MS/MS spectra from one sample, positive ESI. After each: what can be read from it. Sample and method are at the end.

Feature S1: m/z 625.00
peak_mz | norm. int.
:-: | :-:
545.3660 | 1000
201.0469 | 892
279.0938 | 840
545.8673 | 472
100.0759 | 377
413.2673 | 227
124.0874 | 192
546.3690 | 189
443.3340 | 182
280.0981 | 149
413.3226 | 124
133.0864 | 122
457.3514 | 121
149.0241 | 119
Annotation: Likely siloxane background ion. A better scan would help confirm this. Eluted at 12.8 min.

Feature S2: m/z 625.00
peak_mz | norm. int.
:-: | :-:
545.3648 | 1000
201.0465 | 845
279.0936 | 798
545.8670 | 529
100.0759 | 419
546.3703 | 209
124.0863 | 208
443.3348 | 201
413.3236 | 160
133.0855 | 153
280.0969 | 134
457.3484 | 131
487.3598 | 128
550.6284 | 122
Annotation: Likely siloxane background ion. A better scan would help confirm this. Eluted at 12.8 min.

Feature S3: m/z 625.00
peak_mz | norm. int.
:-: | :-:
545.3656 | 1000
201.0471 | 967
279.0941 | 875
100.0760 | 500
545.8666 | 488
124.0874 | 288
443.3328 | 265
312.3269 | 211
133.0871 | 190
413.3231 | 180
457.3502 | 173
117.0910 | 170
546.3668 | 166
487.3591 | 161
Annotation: Likely siloxane background ion. A better scan would help confirm this. Eluted at 12.8 min.

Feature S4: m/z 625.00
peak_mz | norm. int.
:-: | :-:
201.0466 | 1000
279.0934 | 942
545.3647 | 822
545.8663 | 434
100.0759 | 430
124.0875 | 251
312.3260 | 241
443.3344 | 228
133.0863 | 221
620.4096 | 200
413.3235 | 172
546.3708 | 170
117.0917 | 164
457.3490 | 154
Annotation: Likely siloxane background ion. A better scan would help confirm this. Eluted at 12.8 min.

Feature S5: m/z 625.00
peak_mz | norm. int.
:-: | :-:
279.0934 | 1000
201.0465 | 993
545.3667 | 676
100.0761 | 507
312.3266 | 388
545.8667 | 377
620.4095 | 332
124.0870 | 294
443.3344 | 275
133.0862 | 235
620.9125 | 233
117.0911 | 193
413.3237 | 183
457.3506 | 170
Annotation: Likely siloxane background ion. A better scan would help confirm this. Eluted at 12.8 min.

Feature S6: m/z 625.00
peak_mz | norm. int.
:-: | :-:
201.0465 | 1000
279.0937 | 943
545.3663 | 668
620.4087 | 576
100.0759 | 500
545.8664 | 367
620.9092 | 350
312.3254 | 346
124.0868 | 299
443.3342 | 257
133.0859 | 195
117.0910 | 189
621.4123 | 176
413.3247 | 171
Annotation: Likely siloxane background ion. A better scan would help confirm this. Eluted at 12.8 min.

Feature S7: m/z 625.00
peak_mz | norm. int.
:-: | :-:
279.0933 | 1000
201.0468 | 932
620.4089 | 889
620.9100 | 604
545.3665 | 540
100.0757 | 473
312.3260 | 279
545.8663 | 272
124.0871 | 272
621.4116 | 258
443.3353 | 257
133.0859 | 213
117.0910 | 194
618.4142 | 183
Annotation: Likely siloxane background ion. A better scan would help confirm this. Eluted at 12.8 min.

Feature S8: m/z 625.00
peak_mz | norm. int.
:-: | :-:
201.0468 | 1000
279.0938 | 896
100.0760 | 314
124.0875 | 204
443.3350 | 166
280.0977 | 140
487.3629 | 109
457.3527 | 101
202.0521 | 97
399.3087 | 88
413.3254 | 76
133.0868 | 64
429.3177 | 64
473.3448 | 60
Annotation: Likely siloxane background ion. A better scan would help confirm this. Eluted at 14.1 min.

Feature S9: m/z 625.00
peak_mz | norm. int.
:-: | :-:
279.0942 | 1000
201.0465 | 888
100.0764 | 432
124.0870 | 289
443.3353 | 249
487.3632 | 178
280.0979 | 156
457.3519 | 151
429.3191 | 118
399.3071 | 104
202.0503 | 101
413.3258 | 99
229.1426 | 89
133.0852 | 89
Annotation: Likely siloxane background ion. A better scan would help confirm this. Eluted at 14.1 min.

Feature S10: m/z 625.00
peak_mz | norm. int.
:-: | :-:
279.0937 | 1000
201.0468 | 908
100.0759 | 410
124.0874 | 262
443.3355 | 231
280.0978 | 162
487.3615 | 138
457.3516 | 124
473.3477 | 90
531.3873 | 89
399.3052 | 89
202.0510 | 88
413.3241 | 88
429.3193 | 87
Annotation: Likely siloxane background ion. A better scan would help confirm this. Eluted at 14.1 min.

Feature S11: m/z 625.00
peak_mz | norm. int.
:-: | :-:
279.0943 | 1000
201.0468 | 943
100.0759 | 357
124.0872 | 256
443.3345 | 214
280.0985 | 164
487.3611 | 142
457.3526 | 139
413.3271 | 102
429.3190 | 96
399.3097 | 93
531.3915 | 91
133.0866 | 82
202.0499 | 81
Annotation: Likely siloxane background ion. A better scan would help confirm this. Eluted at 14.1 min.

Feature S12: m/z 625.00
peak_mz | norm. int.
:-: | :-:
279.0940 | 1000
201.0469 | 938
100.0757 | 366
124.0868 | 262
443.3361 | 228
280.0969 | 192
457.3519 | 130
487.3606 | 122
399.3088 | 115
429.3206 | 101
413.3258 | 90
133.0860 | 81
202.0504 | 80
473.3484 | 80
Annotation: Likely siloxane background ion. A better scan would help confirm this. Eluted at 14.1 min.

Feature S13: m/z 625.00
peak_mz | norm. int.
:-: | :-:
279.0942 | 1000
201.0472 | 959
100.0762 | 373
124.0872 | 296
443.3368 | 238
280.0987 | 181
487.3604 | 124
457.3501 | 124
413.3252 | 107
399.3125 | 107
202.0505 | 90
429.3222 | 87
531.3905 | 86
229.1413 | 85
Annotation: Likely siloxane background ion. A better scan would help confirm this. Eluted at 14.1 min.

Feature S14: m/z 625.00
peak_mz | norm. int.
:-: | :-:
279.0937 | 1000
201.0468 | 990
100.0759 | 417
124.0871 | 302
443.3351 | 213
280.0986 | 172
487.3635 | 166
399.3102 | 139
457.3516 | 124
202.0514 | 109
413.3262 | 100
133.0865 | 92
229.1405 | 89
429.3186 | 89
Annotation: Likely siloxane background ion. A better scan would help confirm this. Eluted at 14.1 min.

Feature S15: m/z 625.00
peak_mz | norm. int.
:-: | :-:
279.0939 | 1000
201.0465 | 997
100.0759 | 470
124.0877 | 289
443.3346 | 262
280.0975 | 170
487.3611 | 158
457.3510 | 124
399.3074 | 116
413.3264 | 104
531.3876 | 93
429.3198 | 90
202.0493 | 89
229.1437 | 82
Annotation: Likely siloxane background ion. A better scan would help confirm this. Eluted at 14.1 min.

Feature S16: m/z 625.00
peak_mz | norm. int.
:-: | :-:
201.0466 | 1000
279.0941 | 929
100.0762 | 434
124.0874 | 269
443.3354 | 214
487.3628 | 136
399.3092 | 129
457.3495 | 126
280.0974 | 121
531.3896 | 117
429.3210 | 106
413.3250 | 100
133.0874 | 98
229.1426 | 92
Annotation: Likely siloxane background ion. A better scan would help confirm this. Eluted at 14.1 min.

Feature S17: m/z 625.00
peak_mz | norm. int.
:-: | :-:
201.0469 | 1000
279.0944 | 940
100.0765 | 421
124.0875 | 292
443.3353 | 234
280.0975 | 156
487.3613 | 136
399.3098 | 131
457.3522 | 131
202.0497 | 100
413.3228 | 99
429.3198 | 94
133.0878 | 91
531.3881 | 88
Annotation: Likely siloxane background ion. A better scan would help confirm this. Eluted at 14.1 min.

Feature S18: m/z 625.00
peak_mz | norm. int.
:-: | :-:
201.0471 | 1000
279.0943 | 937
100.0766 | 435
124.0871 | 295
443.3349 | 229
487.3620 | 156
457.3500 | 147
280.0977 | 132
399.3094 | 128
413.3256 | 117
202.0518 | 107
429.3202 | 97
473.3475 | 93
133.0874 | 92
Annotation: Likely siloxane background ion. A better scan would help confirm this. Eluted at 14.1 min.

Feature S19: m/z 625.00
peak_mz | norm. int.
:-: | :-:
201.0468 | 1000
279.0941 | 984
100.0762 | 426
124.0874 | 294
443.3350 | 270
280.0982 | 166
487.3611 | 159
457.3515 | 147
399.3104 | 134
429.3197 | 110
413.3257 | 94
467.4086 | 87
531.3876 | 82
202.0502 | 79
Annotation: Likely siloxane background ion. A better scan would help confirm this. Eluted at 14.1 min.

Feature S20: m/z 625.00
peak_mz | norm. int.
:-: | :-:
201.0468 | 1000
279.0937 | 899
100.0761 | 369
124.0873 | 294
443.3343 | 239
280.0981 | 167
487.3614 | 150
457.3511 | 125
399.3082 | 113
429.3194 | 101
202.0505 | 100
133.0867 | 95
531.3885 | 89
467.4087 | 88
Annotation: Likely siloxane background ion. A better scan would help confirm this. Eluted at 14.1 min.

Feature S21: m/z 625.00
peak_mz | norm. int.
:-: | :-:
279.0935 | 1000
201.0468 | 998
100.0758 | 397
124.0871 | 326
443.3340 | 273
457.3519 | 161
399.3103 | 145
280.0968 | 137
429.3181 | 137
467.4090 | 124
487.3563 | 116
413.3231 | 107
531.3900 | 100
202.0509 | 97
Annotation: Likely siloxane background ion. A better scan would help confirm this. Eluted at 14.1 min.

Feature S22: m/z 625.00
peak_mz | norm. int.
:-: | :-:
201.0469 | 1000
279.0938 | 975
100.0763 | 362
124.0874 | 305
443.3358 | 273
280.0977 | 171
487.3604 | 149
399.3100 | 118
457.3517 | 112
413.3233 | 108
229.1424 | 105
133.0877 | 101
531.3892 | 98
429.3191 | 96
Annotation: Likely siloxane background ion. A better scan would help confirm this. Eluted at 14.1 min.

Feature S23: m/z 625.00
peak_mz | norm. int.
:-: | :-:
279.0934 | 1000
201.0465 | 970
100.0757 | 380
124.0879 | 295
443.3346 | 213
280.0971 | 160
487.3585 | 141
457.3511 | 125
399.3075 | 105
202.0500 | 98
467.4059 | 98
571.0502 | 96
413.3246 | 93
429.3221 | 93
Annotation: Likely siloxane background ion. A better scan would help confirm this. Eluted at 14.1 min.

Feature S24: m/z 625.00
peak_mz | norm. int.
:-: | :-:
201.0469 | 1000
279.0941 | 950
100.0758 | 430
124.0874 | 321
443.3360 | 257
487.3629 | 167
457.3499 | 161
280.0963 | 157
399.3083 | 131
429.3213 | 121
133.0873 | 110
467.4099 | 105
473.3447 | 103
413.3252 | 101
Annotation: Likely siloxane background ion. A better scan would help confirm this. Eluted at 14.1 min.

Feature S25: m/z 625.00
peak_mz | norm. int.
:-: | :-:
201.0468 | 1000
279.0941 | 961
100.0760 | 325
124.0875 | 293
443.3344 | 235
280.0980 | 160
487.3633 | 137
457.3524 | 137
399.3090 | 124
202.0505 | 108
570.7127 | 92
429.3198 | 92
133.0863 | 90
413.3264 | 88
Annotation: Likely siloxane background ion. A better scan would help confirm this. Eluted at 14.1 min.

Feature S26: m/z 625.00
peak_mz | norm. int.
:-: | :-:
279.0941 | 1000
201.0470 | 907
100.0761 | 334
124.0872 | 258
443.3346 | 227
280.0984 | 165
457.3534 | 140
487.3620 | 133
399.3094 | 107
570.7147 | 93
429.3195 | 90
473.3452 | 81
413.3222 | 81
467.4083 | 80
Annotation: Likely siloxane background ion. A better scan would help confirm this. Eluted at 14.1 min.

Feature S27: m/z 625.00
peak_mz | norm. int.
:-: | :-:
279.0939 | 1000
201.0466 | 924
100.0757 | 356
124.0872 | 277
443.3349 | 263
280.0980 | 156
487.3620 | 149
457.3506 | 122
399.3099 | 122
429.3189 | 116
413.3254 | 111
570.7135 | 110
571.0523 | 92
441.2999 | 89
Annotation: Likely siloxane background ion. A better scan would help confirm this. Eluted at 14.1 min.

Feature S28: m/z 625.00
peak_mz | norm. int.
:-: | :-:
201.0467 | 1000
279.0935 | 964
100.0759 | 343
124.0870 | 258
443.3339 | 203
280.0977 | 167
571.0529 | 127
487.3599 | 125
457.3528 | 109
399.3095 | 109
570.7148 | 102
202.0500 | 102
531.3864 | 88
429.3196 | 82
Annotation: Likely siloxane background ion. A better scan would help confirm this. Eluted at 14.1 min.

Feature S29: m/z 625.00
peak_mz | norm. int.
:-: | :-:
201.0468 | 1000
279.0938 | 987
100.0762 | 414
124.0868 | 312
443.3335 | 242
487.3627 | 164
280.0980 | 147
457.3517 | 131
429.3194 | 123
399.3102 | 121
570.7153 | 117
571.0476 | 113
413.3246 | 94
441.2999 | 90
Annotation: Likely siloxane background ion. A better scan would help confirm this. Eluted at 14.1 min.

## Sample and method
Source given for the study: cover crops
Setting: hydroponic
Method: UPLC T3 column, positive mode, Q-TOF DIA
Material: root exudate
Project: CoverCrop RootExudates LCMS/MS DIA
Keywords: cover crops, root exudates
